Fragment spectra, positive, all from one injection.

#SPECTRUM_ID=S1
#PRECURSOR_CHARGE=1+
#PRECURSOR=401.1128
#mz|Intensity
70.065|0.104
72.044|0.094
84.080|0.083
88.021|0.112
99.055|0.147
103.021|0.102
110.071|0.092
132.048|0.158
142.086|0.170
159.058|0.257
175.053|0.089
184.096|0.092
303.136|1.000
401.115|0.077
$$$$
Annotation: [M+H]+ of C13H25N2O8PS; best candidate, uncertain: S-acetylphosphopantotheine, CC(=O)SCCNC(=O)CCNC(=O)C(O)C(C)(C)COP(=O)(O)O. Confidence 0.58. RT = 3.5 min.
Peak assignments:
  401.115: C13H26N2O8PS+ (precursor)
  303.136: C13H23N2O4S+ loss of H3PO4
  184.096: C9H14NO3+
  175.053: C6H11N2O2S+
  159.058: C6H11N2OS+
  142.086: C7H12NO2+
  132.048: C5H10NOS+
  103.021: C4H7OS+
  99.055: C4H7N2O+
  88.021: C3H6NS+
  84.080: C5H10N+
  72.044: C3H6NO+
  70.065: C4H8N+
Possible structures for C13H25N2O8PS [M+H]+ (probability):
  S-acetylphosphopantotheine, CC(=O)SCCNC(=O)CCNC(=O)C(O)C(C)(C)COP(=O)(O)O (0.58)
  something else (0.42)

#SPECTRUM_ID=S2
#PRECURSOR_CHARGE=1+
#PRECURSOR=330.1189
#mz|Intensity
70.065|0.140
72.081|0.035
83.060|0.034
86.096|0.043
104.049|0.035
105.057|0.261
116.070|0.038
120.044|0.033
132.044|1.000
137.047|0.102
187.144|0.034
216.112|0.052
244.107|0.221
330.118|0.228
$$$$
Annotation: C15H16N5O4+; most likely C15H15N5O4 as [M+H]+. No structure assigned. Confidence 0.77. RT = 3.5 min.
Peak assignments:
  330.118: C15H16N5O4+ (precursor)
  244.107: C13H14N3O2+ loss of C2H2N2O2
  216.112: C12H14N3O+
  137.047: C7H7NO2+•
  132.044: C8H6NO+
  105.057: C7H7N+•
  70.065: C4H8N+

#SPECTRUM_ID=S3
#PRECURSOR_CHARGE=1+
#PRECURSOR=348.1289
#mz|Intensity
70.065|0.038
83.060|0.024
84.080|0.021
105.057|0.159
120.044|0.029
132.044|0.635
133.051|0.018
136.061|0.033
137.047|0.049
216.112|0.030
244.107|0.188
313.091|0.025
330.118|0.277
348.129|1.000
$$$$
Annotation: Ion formula probably C15H18N5O5+. This ion alone may not settle the call. Confidence 0.89. RT = 3.5 min.
Peak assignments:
  348.129: C15H18N5O5+ (precursor)
  330.118: C15H16N5O4+ loss of H2O
  244.107: C13H14N3O2+
  216.112: C12H14N3O+
  136.061: C5H6N5+
  132.044: C8H6NO+
  120.044: C7H6NO+
  105.057: C7H7N+•
  70.065: C4H8N+

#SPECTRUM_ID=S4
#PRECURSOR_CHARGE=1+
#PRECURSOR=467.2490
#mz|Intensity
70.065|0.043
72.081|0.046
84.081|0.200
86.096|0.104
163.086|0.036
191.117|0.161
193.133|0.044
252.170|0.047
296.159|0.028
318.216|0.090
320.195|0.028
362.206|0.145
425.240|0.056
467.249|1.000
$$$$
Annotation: Ion formula probably C22H35N4O7+. Likely class: Carboxylic acids and derivatives. Confidence 0.66. RT = 3.5 min.
Peak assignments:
  467.249: C22H35N4O7+ (precursor)
  362.206: C19H28N3O4+
  320.195: C17H26N3O3+
  318.216: C18H28N3O2+
  296.159: C14H22N3O4+
  252.170: C13H22N3O2+
  193.133: C11H17N2O+
  191.117: C11H15N2O+
  163.086: C9H11N2O+
  86.096: C5H12N+
  84.081: C5H10N+
  72.081: C4H10N+
  70.065: C4H8N+
Possible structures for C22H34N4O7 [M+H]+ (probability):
  CC(=O)NC(CCCCN=c1ccn(CCCCC(NC(C)=O)C(=O)O)c(C)c1O)C(=O)O (0.11)
  something else (0.89)

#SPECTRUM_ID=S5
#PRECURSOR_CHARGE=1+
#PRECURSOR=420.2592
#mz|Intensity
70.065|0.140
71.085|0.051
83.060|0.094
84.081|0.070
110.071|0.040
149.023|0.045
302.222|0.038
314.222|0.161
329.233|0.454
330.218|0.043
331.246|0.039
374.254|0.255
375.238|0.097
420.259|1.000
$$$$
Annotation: Ion formula probably C21H34N5O4+. Confidence 0.50. RT = 3.4 min.
Peak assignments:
  420.259: C21H34N5O4+ (precursor)
  375.238: C20H31N4O3+ loss of CH3NO
  374.254: C20H32N5O2+ loss of CH2O2
  329.233: C19H29N4O+ loss of C2H5NO3
  314.222: C19H28N3O+
  302.222: C18H28N3O+
  149.023: C8H5O3+
  110.071: C5H8N3+
  84.081: C5H10N+
  83.060: C4H7N2+
  71.085: C5H11+
  70.065: C4H8N+

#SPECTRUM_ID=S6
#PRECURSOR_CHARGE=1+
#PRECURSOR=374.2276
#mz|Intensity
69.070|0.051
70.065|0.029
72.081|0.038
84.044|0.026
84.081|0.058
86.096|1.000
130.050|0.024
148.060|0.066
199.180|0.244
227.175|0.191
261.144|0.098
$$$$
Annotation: Tentatively Ile-Ile-Glu, CCC(C)C(N)C(=O)NC(C(=O)NC(CCC(=O)O)C(=O)O)C(C)CC or a related isomer (C17H31N3O6, [M+H]+). Confidence 0.51. RT = 3.5 min.
Peak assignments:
  261.144: C11H21N2O5+
  227.175: C12H23N2O2+
  199.180: C11H23N2O+
  148.060: C5H10NO4+
  86.096: C5H12N+
  84.081: C5H10N+
  69.070: C5H9+
Possible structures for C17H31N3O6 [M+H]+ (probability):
  Ile-Ile-Glu, CCC(C)C(N)C(=O)NC(C(=O)NC(CCC(=O)O)C(=O)O)C(C)CC (0.17)
  Leu-Leu-Glu, CC(C)CC(N)C(=O)NC(CC(C)C)C(=O)NC(CCC(=O)O)C(=O)O (0.10)
  Ile-Leu-Glu, CCC(C)C(N)C(=O)NC(CC(C)C)C(=O)NC(CCC(=O)O)C(=O)O (0.07)
  Leu-Ile-Glu, CCC(C)C(NC(=O)C(N)CC(C)C)C(=O)NC(CCC(=O)O)C(=O)O (0.05)
  something else (0.61)

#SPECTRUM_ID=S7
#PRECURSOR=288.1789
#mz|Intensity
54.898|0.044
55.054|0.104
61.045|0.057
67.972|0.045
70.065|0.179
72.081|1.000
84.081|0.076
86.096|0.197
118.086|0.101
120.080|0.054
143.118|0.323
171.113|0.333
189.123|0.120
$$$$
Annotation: Ion formula probably C14H26NO5+. A better scan would help confirm this. Confidence 0.80. RT = 3.4 min.
Peak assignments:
  120.080: C8H10N+
  118.086: C5H12NO2+
  86.096: C5H12N+
  84.081: C5H10N+
  72.081: C4H10N+
  70.065: C4H8N+
  55.054: C4H7+

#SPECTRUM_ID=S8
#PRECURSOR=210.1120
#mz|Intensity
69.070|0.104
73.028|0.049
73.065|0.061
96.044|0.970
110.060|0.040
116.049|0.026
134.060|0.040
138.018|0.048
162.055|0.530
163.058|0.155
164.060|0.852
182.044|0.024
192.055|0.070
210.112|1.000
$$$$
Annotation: Ion formula probably C11H16NO3+. Confidence 0.76. RT = 3.5 min.
Peak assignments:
  210.112: C11H16NO3+ (precursor)
  162.055: C9H8NO2+ loss of C2H8O
  138.018: C6H4NO3+ loss of C5H12
  134.060: C8H8NO+ loss of C3H8O2
  110.060: C6H8NO+
  96.044: C5H6NO+
  73.065: C4H9O+
  73.028: C3H5O2+
  69.070: C5H9+
Possible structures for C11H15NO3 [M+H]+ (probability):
  2-(3-hydroxypyridin-1-ium-1-yl)-4-methylpentanoate, CC(C)CC(C(=O)[O-])[n+]1cccc(O)c1 (0.14)
  something else (0.86)

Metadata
Species: Mus musculus
MS platform: Q Exactive
Preparation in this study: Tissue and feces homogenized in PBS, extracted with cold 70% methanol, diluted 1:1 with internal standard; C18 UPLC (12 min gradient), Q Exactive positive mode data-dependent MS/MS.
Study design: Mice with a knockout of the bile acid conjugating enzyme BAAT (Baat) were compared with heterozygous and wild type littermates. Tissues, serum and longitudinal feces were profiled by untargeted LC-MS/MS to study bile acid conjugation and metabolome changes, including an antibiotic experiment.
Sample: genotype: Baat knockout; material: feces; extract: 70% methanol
Study: BAAT knockout mouse metabolome
Keywords: Mouse, bile acid, BAAT
